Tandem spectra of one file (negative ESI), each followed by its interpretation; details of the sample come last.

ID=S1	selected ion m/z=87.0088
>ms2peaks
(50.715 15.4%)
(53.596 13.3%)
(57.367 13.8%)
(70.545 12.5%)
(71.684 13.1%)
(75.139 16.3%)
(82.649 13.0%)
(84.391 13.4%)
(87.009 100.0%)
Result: Ion formula probably C3H3O3-. A better scan would help confirm this. tR 4.5 min. Collision energy 35.

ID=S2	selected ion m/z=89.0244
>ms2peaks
(50.715 7.8%)
(59.013 29.4%) C2H3O2- loss of CH2O
(64.649 6.0%)
(71.013 6.7%) C3H3O2- loss of H2O
(72.531 7.3%)
(75.390 6.2%)
(80.282 5.8%)
(89.024 100.0%) C3H5O3- (precursor)
Result: Likely formula C3H6O3 ([M-H]-, ion C3H5O3-). Class: Organooxygen compounds. Confidence 0.99. tR 4.6 min. Collision energy 35.
Candidates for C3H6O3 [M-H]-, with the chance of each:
- Glyceraldehyde, O=CC(O)CO 0.18
- 3-hydroxypropionic acid, O=C(O)CCO 0.16
- Lactic acid, CC(O)C(=O)O 0.05
- not listed 0.61

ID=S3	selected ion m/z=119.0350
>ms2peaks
(59.014 100.0%) C2H3O2- loss of C2H4O2
Result: The ion is C4H7O4-. A better scan would help confirm this. Confidence 0.98. The spectrum may be mixed. tR 4.4 min. Collision energy 35.

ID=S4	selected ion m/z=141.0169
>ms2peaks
(59.014 100.0%) C2H3O2- loss of C2H3NaO2
Result: Likely formula C4H8O4 ([M+Na-2H]-, ion C4H6NaO4-). This ion alone may not settle the call. Confidence 0.83. tR 4.4 min. Collision energy 35.

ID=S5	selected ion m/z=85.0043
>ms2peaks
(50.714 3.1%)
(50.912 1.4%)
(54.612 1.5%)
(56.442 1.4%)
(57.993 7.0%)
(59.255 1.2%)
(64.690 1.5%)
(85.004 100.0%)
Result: The ion is C2HN2O2-. A better scan would help confirm this. tR 4.5 min. Collision energy 35.

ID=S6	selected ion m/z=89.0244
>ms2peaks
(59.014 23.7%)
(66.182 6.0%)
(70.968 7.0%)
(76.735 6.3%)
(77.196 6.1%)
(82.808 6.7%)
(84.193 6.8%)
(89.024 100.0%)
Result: The ion is C3H5O3-. A better scan would help confirm this. tR 4.5 min. Collision energy 35.

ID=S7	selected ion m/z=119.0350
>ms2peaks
(59.014 100.0%) C2H3O2- loss of C2H4O2
Result: The ion is C4H7O4-. A better scan would help confirm this. Confidence 0.98. The spectrum may be mixed. tR 4.5 min. Collision energy 35.

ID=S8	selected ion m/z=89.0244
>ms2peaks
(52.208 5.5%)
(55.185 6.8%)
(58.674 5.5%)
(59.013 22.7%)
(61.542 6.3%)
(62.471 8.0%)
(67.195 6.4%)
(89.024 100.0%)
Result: The ion is C3H5O3-. A better scan would help confirm this. tR 4.5 min. Collision energy 35.

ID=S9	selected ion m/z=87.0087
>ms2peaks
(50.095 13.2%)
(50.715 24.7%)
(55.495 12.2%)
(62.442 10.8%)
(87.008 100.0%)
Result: Ion formula probably C3H3O3-. A better scan would help confirm this. tR 4.4 min. Collision energy 35.

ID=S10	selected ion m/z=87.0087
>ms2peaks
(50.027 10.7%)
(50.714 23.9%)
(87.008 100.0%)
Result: The ion is C3H3O3-. A better scan would help confirm this. tR 4.6 min. Collision energy 35.

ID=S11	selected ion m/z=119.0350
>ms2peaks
(59.014 100.0%) C2H3O2- loss of C2H4O2
Result: The ion is C4H7O4-. A better scan would help confirm this. Confidence 0.98. The spectrum may be mixed. tR 4.6 min. Collision energy 35.

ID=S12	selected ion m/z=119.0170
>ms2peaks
(59.014 100.0%) C2H3O2- loss of C2H4S
Result: Likely formula C4H8O2S ([M-H]-, ion C4H7O2S-). A better scan would help confirm this. Confidence 0.83. The spectrum may be mixed. tR 4.6 min. Collision energy 35.
Candidates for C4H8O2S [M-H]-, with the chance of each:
- 3-(Methylthio)propionic acid, CSCCC(=O)O 0.25
- 2-sulfanylethyl acetate, CC(=O)OCCS 0.03
- not listed 0.72

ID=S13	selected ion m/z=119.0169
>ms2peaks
(59.014 100.0%) C2H3O2- loss of C2H4S
Result: Likely formula C4H8O2S ([M-H]-, ion C4H7O2S-). A better scan would help confirm this. Confidence 0.83. tR 4.5 min. Collision energy 35.
Candidates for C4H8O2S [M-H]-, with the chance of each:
- 3-(Methylthio)propionic acid, CSCCC(=O)O 0.25
- 2-sulfanylethyl acetate, CC(=O)OCCS 0.03
- not listed 0.72

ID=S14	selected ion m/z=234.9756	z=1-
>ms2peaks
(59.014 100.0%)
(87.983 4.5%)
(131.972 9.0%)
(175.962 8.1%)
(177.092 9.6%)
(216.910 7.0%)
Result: Small ions: 59.014 C2H3O2-. Tentative formulas, best first: C6H4ClN2O6-, score 0.25. tR 4.4 min. Collision energy 35.

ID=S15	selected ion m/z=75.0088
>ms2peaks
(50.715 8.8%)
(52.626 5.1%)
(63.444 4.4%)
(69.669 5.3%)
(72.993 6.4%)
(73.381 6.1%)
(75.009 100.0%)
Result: The ion is C2H3O3-. A better scan would help confirm this. tR 4.5 min. Collision energy 35.

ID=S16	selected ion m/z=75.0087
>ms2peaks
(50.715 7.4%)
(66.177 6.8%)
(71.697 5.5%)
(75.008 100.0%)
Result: The ion is C2H3O3-. A better scan would help confirm this. tR 4.6 min. Collision energy 35.

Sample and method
Sample origin: Homo sapiens
MS platform: Thermo Orbitrap Fusion Lumos Tribrid
Preparation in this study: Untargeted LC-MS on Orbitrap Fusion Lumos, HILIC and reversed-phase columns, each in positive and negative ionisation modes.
This injection: method: HILIC negative mode; clinical group: leukemia; material: pre-infusion CD19 CAR-T cells; outcome: Long term responders; sample source: CAR-T cells
Study: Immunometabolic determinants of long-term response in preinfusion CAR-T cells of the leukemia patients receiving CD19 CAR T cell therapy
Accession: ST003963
